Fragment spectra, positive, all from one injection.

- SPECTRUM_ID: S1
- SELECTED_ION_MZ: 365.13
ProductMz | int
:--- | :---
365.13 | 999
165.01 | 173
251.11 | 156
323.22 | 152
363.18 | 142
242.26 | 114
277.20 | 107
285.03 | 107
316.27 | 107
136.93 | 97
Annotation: Best ion formula, uncertain: C20H22NaO5+. This ion alone may not settle the call. Observed at 1.7 min.

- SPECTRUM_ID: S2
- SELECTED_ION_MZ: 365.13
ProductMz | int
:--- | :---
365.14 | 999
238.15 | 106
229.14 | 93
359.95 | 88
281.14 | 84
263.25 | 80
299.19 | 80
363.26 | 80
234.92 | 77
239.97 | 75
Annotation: Best ion formula, uncertain: C20H22NaO5+. This ion alone may not settle the call. Observed at 2.4 min.

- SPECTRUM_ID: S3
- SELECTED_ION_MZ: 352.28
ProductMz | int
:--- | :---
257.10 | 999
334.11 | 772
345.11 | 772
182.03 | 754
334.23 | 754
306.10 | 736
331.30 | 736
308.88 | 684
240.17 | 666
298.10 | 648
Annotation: Best ion formula, uncertain: C19H39NNaO3+. This ion alone may not settle the call. Observed at 5.5 min.

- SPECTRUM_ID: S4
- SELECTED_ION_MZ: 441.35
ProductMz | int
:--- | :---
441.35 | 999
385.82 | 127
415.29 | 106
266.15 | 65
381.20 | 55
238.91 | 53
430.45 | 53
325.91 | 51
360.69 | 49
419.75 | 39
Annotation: Best ion formula, uncertain: C24H50NaO5+. This ion alone may not settle the call. Observed at 8.5 min.

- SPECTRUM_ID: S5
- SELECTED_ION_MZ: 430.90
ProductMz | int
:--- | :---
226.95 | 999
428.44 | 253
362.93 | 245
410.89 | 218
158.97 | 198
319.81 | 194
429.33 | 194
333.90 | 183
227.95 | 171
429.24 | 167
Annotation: Reads as inorganic or metal-containing ion. Observed at 8.7 min.

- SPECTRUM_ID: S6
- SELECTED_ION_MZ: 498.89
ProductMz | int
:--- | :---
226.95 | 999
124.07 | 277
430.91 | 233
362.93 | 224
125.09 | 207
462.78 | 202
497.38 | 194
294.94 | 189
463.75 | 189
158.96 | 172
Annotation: Reads as inorganic or metal-containing ion. Observed at 8.9 min.

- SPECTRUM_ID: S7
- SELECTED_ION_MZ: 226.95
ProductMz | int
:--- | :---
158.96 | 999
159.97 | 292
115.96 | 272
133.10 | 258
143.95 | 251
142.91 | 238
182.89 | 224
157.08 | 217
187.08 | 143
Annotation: Reads as inorganic or metal-containing ion. Observed at 8.9 min.

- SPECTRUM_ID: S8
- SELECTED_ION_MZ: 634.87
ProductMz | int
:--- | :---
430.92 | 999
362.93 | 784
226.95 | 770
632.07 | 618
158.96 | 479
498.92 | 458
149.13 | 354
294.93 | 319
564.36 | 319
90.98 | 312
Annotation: Reads as inorganic or metal-containing ion. Observed at 9.1 min.

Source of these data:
Organism: Homo sapiens
Instrument: maXis
Study design: Skin swabs from many body sites of two healthy volunteers were analysed by LC-MS/MS to map the molecular composition of the skin surface in 3D. Beauty products used by the subjects and blanks are also included.
Material: skin swab
Data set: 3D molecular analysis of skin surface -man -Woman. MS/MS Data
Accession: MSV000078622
